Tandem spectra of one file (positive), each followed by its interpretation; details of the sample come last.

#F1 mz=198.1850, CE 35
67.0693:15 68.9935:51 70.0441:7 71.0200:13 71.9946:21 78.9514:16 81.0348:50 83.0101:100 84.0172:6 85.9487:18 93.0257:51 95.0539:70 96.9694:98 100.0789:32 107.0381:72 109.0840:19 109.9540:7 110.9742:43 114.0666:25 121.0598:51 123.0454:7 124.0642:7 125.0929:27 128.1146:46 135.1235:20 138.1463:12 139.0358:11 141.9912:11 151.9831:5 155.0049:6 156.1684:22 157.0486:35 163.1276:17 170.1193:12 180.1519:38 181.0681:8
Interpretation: Ion formula probably C12H24NO+. Much of the strong signal is not assigned to this ion. The spectrum may be mixed. Observed at 4220 s.

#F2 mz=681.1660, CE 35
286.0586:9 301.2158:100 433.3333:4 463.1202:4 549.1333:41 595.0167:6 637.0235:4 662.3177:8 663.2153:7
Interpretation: Ion formula probably C30H33O18+. Observed at 4222 s.

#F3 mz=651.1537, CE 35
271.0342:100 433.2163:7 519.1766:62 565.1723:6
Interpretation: The ion is C29H31O17+. This scan alone may not settle the call. Much of the strong signal is not assigned to this ion. Observed at 4258 s.

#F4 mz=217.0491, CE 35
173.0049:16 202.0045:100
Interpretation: Ion formula probably C12H9O4+. This scan alone may not settle the call. Much of the strong signal is not assigned to this ion. Observed at 4294 s.

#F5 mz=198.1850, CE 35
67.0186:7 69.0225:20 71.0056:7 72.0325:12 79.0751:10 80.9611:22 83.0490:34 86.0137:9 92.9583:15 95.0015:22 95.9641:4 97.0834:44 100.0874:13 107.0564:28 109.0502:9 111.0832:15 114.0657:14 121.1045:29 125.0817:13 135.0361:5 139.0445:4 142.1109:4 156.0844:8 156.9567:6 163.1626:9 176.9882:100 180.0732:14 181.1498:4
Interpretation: Ion formula probably C12H24NO+. Much of the strong signal is not assigned to this ion. Observed at 4318 s.

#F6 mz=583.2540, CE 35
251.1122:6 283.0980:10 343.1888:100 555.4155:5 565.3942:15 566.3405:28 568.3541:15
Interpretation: Not annotated. Observed at 4343 s.

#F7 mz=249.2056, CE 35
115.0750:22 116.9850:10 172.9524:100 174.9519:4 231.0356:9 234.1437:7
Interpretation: Reads as inorganic or metal-containing ion. This scan alone may not settle the call. (p = 0.78). Observed at 4344 s.

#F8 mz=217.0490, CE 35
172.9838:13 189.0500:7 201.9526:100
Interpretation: Ion formula probably C12H9O4+. This scan alone may not settle the call. Much of the strong signal is not assigned to this ion. Observed at 4407 s.

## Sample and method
Listed for the study as a whole: Petroselinum crispum, blank sample
MS platform: LTQ-FT (Thermo Fisher Scientific)
This injection: treatment: cultivation shelf grown; organism: Petroselinum crispum; tissue: shoot; cultivar: Paramount
Data set: LC-MS analysis of parsley
Accession: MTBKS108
